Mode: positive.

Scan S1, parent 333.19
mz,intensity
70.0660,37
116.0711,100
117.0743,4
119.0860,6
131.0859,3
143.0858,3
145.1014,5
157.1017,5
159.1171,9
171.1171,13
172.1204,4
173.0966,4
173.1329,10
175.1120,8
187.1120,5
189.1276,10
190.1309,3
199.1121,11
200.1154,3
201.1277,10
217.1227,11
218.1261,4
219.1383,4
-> The ion is C19H26NO4+. The selected precursor is its M+1 isotope peak. Retention time: 26.7 min.

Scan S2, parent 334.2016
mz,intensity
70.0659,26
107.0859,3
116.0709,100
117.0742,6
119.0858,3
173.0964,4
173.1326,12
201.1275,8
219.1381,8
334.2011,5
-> Small ions: 116.0709 C5H10NO2+, 70.0659 C4H8N+. No confident formula. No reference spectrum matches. Retention time: 26.3 min.

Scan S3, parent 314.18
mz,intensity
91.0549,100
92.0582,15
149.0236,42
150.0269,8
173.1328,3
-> Small ions: 91.0549 C7H7+. No confident formula. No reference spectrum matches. Retention time: 27.0 min.

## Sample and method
Source: Aspergillus aculeatus
Acquired on: Q Exactive
Study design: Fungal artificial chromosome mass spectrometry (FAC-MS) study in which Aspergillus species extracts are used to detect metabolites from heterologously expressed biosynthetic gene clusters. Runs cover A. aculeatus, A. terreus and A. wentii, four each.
Title: FAC-MS A terreus
MassIVE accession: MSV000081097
